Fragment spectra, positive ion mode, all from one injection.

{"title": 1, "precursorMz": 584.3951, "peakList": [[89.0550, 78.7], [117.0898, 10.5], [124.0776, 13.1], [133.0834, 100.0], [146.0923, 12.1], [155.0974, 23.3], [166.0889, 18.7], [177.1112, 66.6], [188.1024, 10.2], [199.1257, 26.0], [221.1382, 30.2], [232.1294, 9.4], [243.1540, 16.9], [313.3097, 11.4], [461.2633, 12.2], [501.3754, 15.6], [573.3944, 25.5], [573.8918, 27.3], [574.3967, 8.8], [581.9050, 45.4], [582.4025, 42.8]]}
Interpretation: Best ion formula, uncertain: C28H58NO11+. This spectrum alone may not be enough to confirm it. tR 329 s.

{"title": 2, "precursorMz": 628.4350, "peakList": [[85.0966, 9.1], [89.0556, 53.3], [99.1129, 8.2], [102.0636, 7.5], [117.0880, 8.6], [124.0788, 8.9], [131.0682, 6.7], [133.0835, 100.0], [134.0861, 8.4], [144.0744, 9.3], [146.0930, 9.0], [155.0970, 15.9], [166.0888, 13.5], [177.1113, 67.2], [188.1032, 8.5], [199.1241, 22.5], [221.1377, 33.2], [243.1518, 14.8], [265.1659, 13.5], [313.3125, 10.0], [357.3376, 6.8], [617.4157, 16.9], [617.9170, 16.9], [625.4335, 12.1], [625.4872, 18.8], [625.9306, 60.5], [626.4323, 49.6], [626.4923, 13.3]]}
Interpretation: Best ion formula, uncertain: C34H63NO7P+. This spectrum alone may not be enough to confirm it. tR 328 s.

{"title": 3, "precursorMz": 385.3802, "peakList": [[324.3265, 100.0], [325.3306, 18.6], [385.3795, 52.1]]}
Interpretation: C23H49N2O2+; most likely C23H48N2O2 as [M+H]+. No structure assigned. tR 297 s.
Peaks:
- 385.3795 C23H49N2O2+ precursor
- 324.3265 C21H42NO+
Structure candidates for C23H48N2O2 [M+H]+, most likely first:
- N,N-dimethyl-3-(octadecanoylamino)propan-1-amine oxide, CCCCCCCCCCCCCCCCCC(=O)NCCC[N+](C)(C)[O-] (49%)
- something else (51%)

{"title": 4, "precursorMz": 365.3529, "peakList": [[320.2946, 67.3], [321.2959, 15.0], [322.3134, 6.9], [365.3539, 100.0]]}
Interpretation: Mass differences fit C2H7N to 320.2946. Formula candidates: C23H45N2O+ (score 0.21, explains 30%). tR 271 s.

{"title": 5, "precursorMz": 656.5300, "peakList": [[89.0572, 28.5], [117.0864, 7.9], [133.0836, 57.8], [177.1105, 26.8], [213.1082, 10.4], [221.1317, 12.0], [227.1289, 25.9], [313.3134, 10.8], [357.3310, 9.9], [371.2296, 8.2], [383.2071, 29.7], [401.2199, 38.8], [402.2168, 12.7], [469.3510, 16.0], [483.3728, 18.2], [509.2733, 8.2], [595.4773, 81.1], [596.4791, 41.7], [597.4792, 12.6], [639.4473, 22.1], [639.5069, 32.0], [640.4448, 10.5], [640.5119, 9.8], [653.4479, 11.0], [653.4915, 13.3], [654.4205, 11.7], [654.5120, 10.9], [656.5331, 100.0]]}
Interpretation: Best ion formula, uncertain: C34H74NO10+. tR 340 s.

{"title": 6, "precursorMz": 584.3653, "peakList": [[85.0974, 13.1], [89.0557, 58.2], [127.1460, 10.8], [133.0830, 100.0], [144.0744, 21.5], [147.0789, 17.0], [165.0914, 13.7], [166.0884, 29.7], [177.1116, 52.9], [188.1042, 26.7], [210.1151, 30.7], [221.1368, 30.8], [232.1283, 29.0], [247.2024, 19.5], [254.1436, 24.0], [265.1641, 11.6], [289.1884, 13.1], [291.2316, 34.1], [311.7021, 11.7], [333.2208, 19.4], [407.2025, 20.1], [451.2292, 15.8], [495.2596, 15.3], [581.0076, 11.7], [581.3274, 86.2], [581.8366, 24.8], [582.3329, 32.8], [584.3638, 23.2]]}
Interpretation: Fragments with one fitting formula: 144.0744 C5H10N3O2+, 127.1460 C9H19+. tR 280 s.

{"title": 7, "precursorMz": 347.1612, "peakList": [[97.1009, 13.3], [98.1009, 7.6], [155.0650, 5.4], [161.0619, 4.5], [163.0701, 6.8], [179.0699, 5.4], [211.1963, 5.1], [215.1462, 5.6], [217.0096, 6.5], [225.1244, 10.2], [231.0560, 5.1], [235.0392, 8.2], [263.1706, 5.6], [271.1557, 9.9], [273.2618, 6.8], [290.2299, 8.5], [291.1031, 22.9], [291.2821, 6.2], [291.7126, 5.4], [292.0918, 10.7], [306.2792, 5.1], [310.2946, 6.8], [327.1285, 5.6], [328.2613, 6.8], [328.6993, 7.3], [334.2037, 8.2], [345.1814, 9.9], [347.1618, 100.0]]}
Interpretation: Best ion formula, uncertain: C14H29NaO6P+. A better scan would help confirm this. tR 267 s.

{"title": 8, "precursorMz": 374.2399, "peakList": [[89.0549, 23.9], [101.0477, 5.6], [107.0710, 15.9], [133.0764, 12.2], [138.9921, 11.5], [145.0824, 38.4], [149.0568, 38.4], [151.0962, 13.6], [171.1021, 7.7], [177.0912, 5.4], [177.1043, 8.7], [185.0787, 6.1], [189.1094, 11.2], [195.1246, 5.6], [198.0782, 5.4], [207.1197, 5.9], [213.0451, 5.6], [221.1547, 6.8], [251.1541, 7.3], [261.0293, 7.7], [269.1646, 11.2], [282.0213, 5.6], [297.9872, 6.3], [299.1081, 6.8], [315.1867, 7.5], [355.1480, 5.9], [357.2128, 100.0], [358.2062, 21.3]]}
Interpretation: Composition C15H36NO9+; not identified further. Class: Glycerolipids. A better scan would help confirm this. tR 134 s.
Peaks:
- 358.2062 C14H32NO9+
- 357.2128 C15H33O9+
- 189.1094 C9H17O4+
- 185.0787 C9H13O4+
- 177.0912 C11H13O2+
- 171.1021 C9H15O3+
- 151.0962 C6H15O4+
- 107.0710 C4H11O3+

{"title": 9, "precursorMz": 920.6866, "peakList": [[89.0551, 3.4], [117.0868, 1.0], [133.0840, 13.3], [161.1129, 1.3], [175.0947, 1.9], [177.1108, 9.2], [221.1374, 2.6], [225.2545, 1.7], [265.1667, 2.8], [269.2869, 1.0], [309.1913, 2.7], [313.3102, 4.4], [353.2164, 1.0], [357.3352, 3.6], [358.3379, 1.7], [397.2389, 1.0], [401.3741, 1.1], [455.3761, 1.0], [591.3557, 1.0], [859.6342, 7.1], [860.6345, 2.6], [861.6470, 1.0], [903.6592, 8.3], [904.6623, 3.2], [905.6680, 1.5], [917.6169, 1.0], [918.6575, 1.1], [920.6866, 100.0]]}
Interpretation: Best ion formula, uncertain: C46H98NO16+. tR 334 s.
Peaks:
- 920.6866 C46H98NO16+ precursor
- 903.6592 C46H95O16+
- 860.6345 C43H90NO15+
- 859.6342 C44H91O15+
- 591.3557 C26H55O14+
- 401.3741 C28H49O+
- 357.3352 C22H45O3+
- 353.2164 C16H33O8+
- 313.3102 C20H41O2+
- 309.1913 C14H29O7+
- 225.2545 C16H33+
- 221.1374 C10H21O5+
- 177.1108 C8H17O4+
- 175.0947 C8H15O4+
- 133.0840 C6H13O3+

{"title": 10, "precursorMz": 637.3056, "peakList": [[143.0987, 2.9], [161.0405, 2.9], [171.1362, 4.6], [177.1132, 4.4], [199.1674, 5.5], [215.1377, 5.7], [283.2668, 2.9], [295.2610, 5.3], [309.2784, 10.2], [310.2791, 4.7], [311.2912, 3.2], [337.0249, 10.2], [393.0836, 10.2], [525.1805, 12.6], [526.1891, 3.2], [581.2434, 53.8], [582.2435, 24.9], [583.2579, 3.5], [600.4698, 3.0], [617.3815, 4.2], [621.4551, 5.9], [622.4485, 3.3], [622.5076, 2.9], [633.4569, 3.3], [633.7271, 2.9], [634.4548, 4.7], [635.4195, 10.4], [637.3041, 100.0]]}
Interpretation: Mass differences fit C4H8 to 581.2434. Formula candidates: C29H49O15+ (score 0.47, explains 68%). tR 319 s.

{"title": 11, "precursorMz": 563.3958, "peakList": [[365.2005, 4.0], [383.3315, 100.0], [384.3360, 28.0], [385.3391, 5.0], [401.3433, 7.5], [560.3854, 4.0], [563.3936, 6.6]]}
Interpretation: Best ion formula, uncertain: C33H55O7+. tR 299 s.
Peaks:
- 563.3936 C33H55O7+ precursor
- 401.3433 C27H45O2+
- 383.3315 C27H43O+

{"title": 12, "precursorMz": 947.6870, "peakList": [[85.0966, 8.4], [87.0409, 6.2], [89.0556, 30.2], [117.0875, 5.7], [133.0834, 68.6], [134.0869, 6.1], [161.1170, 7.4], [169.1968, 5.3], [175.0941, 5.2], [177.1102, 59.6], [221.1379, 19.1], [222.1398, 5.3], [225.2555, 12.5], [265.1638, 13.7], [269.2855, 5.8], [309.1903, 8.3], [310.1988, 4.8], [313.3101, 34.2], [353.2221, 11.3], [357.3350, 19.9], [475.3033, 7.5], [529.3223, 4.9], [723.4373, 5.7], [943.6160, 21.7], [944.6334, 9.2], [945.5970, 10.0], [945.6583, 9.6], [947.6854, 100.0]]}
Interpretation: Best ion formula, uncertain: C48H99O17+. tR 334 s.
Peaks:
- 947.6854 C48H99O17+ precursor
- 723.4373 C32H67O17+
- 529.3223 C24H49O12+
- 475.3033 C28H43O6+
- 357.3350 C22H45O3+
- 353.2221 C27H29+
- 313.3101 C20H41O2+
- 309.1903 C14H29O7+
- 269.2855 C18H37O+
- 265.1638 C12H25O6+
- 225.2555 C16H33+
- 221.1379 C10H21O5+
- 177.1102 C8H17O4+
- 175.0941 C8H15O4+
- 161.1170 C8H17O3+
Structure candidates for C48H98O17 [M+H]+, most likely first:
- CCCCCCCCCCCCCCCCOCCOCCOCCOCCOCCOCCOCCOCCOCCOCCOCCOCCOCCOCCOCCOCCO (14%)
- something else (86%)

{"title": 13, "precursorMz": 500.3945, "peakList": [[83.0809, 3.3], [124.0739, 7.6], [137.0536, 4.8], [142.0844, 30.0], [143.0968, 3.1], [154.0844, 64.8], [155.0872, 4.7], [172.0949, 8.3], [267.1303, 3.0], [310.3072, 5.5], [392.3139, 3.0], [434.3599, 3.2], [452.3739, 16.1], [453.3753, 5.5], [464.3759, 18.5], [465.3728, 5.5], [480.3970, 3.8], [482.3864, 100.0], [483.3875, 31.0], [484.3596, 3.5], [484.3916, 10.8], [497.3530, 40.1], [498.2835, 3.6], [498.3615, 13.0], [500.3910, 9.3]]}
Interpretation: Best ion formula, uncertain: C28H54NO6+. tR 310 s.
Peaks:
- 500.3910 C28H54NO6+ precursor
- 482.3864 C28H52NO5+
- 464.3759 C28H50NO4+
- 452.3739 C27H50NO4+
- 310.3072 C20H40NO+
- 172.0949 C8H14NO3+
- 154.0844 C8H12NO2+
- 142.0844 C7H12NO2+
- 124.0739 C7H10NO+

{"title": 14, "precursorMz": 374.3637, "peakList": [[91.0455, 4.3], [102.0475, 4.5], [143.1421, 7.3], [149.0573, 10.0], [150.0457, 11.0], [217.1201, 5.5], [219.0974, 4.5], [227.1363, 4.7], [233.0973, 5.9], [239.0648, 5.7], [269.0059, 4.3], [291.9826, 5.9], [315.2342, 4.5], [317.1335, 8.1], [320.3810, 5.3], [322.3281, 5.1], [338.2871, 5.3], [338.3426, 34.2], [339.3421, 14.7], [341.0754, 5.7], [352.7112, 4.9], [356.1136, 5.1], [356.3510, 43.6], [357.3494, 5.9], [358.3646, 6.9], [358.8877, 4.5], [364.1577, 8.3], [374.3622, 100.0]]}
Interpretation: Best ion formula, uncertain: C22H48NO3+. tR 224 s.

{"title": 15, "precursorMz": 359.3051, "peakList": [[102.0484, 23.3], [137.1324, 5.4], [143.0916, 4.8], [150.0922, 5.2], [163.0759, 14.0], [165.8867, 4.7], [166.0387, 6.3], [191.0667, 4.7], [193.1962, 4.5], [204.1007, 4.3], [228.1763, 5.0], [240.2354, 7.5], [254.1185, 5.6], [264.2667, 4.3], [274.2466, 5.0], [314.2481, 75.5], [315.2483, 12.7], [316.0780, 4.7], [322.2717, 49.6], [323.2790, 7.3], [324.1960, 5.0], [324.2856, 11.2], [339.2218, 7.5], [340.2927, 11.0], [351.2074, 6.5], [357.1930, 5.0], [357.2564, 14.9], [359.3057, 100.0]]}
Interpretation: Mass differences fit C2H7N to 314.2481. Fragments with one fitting formula: 137.1324 C10H17+. tR 234 s.

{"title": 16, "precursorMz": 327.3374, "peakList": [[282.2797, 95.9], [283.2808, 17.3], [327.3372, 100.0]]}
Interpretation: Mass differences fit C2H7N to 282.2797. Formula candidates: C20H43N2O+ (score 0.08, explains 32%). tR 263 s.

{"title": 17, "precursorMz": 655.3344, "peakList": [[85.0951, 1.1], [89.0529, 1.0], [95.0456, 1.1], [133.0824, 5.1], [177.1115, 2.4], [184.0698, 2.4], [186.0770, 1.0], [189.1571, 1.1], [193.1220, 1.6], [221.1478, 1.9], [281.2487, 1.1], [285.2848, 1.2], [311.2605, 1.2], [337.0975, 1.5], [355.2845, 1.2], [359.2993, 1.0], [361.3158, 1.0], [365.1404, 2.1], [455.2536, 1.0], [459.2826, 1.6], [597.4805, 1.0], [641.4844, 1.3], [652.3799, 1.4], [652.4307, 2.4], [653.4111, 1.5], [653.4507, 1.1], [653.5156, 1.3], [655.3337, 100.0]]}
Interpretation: Unassigned. tR 298 s.

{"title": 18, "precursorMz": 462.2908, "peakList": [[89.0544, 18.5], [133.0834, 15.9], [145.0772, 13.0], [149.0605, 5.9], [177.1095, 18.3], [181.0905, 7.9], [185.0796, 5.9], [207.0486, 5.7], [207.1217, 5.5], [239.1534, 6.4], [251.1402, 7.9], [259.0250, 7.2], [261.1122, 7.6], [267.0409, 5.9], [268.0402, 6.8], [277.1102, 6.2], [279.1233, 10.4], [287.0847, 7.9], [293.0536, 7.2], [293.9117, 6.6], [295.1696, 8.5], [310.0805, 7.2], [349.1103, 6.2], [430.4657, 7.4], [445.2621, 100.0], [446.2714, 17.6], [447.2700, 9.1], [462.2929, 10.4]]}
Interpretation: C19H44NO11+; most likely C19H40O11 as [M+NH4]+. No structure assigned. Class: Glycerolipids. A better scan would help confirm this. tR 144 s.
Peaks:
- 462.2929 C19H44NO11+ precursor
- 445.2621 C19H41O11+
- 251.1402 C18H19O+
- 207.1217 C9H19O5+
- 207.0486 C7H11O7+
- 185.0796 C9H13O4+
- 177.1095 C8H17O4+
- 149.0605 C9H9O2+

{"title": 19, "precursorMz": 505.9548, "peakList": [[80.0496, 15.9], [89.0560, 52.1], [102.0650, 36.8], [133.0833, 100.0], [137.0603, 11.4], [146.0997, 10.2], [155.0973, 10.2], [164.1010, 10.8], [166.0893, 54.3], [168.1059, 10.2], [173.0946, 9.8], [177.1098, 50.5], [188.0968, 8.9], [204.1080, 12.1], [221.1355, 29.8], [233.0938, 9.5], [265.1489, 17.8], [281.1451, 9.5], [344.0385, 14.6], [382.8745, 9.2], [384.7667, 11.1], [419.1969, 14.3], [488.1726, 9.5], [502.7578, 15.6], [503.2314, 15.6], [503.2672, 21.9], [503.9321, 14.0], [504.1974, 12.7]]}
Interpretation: Fragments with one fitting formula: 80.0496 C5H6N+. tR 186 s.

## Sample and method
Organism: Homo sapiens
MS platform: maXis
Study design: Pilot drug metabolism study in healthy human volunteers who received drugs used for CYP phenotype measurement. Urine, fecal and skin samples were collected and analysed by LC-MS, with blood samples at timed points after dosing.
Run details: material: skin; clinical group: healthy
Title: DrugMetabolism
MassIVE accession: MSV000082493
